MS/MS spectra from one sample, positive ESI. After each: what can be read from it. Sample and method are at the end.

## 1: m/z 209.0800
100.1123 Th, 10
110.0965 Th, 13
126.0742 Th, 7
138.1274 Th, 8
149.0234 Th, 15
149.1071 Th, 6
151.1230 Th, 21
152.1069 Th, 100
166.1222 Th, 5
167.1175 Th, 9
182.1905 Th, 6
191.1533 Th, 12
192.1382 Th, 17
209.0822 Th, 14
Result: Tentative composition C11H13O4+. A better scan would help confirm this. Retention time: 86.3 min.

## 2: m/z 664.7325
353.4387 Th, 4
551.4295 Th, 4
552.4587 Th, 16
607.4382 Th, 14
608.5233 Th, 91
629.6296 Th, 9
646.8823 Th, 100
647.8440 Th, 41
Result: Likely inorganic or metal-containing ion. (p = 0.80). Retention time: 86.0 min.

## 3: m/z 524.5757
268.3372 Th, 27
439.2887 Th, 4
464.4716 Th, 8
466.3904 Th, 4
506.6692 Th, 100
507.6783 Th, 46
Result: Tentative composition C35H74NO+. Retention time: 85.7 min.

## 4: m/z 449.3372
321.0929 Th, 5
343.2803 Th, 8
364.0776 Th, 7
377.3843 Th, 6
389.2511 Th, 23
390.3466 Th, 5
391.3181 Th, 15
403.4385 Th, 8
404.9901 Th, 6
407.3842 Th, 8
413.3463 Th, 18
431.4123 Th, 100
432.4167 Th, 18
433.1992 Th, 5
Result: Tentative composition C26H45N2O4+. A better scan would help confirm this. Some main peaks are unassigned, so the spectrum may be mixed. Retention time: 86.7 min.

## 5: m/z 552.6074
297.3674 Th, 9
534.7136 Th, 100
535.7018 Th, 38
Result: Likely inorganic or metal-containing ion. (p = 0.80). Retention time: 86.6 min.

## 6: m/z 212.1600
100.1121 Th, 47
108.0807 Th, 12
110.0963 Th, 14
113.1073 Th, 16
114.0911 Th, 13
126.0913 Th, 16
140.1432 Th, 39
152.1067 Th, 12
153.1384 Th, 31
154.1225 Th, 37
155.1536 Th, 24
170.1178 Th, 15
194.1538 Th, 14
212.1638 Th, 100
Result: No confident formula. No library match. Retention time: 86.3 min.

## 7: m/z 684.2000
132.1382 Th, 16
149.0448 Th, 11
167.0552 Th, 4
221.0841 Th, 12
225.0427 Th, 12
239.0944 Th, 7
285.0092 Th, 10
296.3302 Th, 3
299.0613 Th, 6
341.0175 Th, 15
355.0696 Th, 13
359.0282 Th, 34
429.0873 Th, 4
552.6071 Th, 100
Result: Likely siloxane background ion. (p = 0.95). Retention time: 86.6 min.

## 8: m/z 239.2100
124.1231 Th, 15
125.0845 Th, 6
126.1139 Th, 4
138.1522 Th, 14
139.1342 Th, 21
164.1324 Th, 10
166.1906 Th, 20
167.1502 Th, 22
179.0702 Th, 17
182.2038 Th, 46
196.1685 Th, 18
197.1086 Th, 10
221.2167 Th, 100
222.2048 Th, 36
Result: Ion formula C14H27N2O+; adduct and structure open. A better scan would help confirm this. Some main peaks are unassigned, so the spectrum may be mixed. Retention time: 87.0 min.

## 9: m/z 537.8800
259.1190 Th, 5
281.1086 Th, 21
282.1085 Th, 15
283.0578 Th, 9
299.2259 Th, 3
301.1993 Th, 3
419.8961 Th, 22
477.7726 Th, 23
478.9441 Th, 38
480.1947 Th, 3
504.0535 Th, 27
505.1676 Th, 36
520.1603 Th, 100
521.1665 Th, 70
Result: Likely inorganic or metal-containing ion. A better scan would help confirm this. (p = 0.78). Retention time: 86.8 min.

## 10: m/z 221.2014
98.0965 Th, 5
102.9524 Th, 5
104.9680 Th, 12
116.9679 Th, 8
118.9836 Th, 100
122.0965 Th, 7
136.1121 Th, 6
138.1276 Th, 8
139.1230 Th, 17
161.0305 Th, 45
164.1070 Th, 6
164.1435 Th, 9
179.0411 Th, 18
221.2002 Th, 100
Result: Tentative composition C14H25N2+. Another ion of the same compound would help confirm this. Retention time: 87.0 min.

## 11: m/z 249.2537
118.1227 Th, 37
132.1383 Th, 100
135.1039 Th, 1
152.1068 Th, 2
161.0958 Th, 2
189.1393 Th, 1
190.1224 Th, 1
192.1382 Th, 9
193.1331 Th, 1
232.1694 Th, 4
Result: Low-mass fragments fit 132.1383 C7H18NO+, 118.1227 C6H16NO+. No confident formula. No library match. Retention time: 86.7 min.

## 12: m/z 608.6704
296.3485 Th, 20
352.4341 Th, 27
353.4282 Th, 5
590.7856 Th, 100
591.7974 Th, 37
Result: Tentative composition C41H86NO+. A better scan would help confirm this. Retention time: 86.2 min.

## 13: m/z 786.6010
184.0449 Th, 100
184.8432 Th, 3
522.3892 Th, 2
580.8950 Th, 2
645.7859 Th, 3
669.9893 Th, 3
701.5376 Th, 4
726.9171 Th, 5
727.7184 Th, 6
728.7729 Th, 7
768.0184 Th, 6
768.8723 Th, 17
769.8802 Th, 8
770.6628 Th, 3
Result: Tentative composition C44H85NO8P+. Retention time: 85.9 min.

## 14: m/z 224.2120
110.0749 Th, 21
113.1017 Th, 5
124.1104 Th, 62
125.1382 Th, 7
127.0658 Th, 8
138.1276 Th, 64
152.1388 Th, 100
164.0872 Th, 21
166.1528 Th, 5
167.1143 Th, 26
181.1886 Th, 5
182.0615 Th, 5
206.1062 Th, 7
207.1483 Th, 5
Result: Ion formula C13H26N3+; adduct and structure open. A better scan would help confirm this. Some main peaks are unassigned, so the spectrum may be mixed. Retention time: 86.1 min.

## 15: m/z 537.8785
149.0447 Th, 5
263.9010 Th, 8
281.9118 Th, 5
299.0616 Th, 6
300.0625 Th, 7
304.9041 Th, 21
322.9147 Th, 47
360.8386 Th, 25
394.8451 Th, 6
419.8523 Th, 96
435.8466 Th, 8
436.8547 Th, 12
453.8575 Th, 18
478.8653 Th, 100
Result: Likely inorganic or metal-containing ion. (p = 0.80). Retention time: 85.7 min.

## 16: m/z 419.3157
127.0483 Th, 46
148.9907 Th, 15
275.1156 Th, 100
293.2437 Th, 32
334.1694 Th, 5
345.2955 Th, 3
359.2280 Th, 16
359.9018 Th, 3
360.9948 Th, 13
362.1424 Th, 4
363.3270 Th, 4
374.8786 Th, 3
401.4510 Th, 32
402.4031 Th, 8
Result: Tentative composition C26H43O4+. A better scan would help confirm this. Some main peaks are unassigned, so the spectrum may be mixed. Retention time: 86.5 min.

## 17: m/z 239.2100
98.0965 Th, 4 (C6H12N+ (loss of C8H15NO))
116.9681 Th, 5
124.1120 Th, 8 (C8H14N+ (loss of C6H13NO))
125.0961 Th, 4 (C8H13O+ (loss of C6H14N2))
126.1277 Th, 4 (C8H16N+ (loss of C6H11NO))
138.1276 Th, 5 (C9H16N+ (loss of C5H11NO))
139.1116 Th, 5 (C9H15O+ (loss of C5H12N2))
164.1434 Th, 6 (C11H18N+ (loss of C3H9NO))
182.1539 Th, 37 (C11H20NO+ (loss of C3H7N))
196.1696 Th, 11 (C12H22NO+ (loss of C2H5N))
197.0407 Th, 7
221.2013 Th, 8 (C14H25N2+ (loss of H2O))
222.1852 Th, 13 (C14H24NO+ (loss of NH3))
239.2117 Th, 100 (C14H27N2O+ precursor)
Result: Likely formula C14H26N2O ([M+H]+, ion C14H27N2O+). (p = 0.70). Retention time: 86.0 min.

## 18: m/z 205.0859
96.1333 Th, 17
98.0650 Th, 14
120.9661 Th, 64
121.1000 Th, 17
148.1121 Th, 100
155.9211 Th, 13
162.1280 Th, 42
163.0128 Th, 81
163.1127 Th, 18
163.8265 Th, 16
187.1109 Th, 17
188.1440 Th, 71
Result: No confident formula. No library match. Retention time: 86.0 min.

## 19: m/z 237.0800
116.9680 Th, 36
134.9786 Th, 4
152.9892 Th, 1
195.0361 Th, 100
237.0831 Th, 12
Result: Likely calcium adduct ion: CaC8H21O3S+. (p = 0.93). Retention time: 86.1 min.

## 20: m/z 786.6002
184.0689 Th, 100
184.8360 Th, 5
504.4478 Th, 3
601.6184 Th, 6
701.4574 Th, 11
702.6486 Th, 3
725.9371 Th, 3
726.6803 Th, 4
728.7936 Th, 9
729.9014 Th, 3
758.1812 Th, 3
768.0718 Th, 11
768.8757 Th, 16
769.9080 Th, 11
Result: Tentative composition C44H85NO8P+. Retention time: 86.9 min.

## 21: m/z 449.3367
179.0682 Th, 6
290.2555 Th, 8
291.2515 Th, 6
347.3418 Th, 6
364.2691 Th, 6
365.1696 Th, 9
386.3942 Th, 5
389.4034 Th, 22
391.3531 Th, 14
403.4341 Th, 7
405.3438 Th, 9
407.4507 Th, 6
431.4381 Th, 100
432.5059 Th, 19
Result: Tentative composition C26H45N2O4+. A better scan would help confirm this. Some main peaks are unassigned, so the spectrum may be mixed. Retention time: 85.7 min.

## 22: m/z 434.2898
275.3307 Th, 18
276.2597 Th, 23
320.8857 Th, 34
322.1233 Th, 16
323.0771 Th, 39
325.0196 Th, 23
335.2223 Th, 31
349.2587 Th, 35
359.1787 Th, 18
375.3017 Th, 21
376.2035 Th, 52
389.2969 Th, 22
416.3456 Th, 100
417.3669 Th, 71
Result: Tentative composition C25H40NO5+. Some main peaks are unassigned, so the spectrum may be mixed. Retention time: 85.9 min.

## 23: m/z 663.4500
439.2034 Th, 4
495.2653 Th, 68 (C30H40O4P+ (loss of C12H24))
551.3285 Th, 100 (C34H48O4P+ (loss of C8H16))
607.3908 Th, 57 (C38H56O4P+ (loss of C4H8))
663.4547 Th, 12 (C42H64O4P+ precursor)
Result: [M+H]+ of C42H63O4P, probably Tris(2,4-di-tert-butylphenyl)phosphate, CC(C)(C)c1ccc(OP(=O)(Oc2ccc(C(C)(C)C)cc2C(C)(C)C)Oc2ccc(C(C)(C)C)cc2C(C)(C)C)c(C(C)(C)C)c1. Likely class: Organic phosphoric acids and derivatives. (p = 0.80). Retention time: 86.1 min.
Possible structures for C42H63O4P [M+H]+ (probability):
Tris(2,4-di-tert-butylphenyl)phosphate, CC(C)(C)c1ccc(OP(=O)(Oc2ccc(C(C)(C)C)cc2C(C)(C)C)Oc2ccc(C(C)(C)C)cc2C(C)(C)C)c(C(C)(C)C)c1 0.80
tris(3,5-ditert-butylphenyl) phosphate, CC(C)(C)c1cc(OP(=O)(Oc2cc(C(C)(C)C)cc(C(C)(C)C)c2)Oc2cc(C(C)(C)C)cc(C(C)(C)C)c2)cc(C(C)(C)C)c1 0.04
something else 0.16

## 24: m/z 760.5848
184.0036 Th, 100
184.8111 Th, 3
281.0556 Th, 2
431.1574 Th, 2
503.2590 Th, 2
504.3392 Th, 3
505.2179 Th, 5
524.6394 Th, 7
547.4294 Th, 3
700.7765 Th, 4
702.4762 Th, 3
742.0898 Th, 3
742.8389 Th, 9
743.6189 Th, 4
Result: Tentative composition C42H83NO8P+. Retention time: 86.2 min.

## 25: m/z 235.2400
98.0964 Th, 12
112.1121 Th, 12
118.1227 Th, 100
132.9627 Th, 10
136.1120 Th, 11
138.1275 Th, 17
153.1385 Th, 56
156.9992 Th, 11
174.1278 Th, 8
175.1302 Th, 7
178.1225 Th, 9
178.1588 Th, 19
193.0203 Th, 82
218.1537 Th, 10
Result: The ion at 118.1227 would be the monomer if this is a proton-bound dimer. Low-mass fragments fit 118.1227 C6H16NO+. No confident formula. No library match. Retention time: 86.4 min.

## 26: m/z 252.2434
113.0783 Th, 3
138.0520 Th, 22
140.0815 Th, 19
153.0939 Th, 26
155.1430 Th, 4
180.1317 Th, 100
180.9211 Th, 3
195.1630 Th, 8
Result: Ion formula C15H30N3+; adduct and structure open. A better scan would help confirm this. Some main peaks are unassigned, so the spectrum may be mixed. Retention time: 86.4 min.

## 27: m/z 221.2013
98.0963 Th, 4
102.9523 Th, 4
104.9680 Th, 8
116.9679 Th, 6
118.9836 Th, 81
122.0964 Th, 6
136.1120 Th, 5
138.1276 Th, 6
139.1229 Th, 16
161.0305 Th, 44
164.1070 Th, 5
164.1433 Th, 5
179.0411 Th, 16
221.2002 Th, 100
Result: Tentative composition C14H25N2+. Another ion of the same compound would help confirm this. Retention time: 86.0 min.

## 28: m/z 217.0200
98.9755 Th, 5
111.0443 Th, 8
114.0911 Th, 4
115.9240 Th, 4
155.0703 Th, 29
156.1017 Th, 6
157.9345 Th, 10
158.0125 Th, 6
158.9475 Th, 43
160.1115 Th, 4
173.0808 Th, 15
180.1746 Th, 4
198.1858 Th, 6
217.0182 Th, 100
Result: No confident formula. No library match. Retention time: 86.4 min.

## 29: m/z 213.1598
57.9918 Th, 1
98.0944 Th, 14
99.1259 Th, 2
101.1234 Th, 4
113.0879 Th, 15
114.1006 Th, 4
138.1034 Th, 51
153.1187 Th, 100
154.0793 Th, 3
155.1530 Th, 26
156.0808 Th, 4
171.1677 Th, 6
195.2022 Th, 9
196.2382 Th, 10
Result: Ion formula C11H21N2O2+; adduct and structure open. A better scan would help confirm this. Some main peaks are unassigned, so the spectrum may be mixed. Retention time: 86.3 min.

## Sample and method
Organism: Homo sapiens
Acquired on: LTQ Orbitrap Velos
Preparation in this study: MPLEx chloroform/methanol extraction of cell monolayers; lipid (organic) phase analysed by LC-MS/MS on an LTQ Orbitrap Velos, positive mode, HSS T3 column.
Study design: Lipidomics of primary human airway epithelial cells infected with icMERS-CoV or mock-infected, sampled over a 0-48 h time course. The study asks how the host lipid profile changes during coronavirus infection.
Treatment: mock infection
Method: lipidomics LC-MS/MS positive mode, HSS T3 column, LTQ Orbitrap Velos
Material: primary human airway epithelial cells
Time: 0 h
Project: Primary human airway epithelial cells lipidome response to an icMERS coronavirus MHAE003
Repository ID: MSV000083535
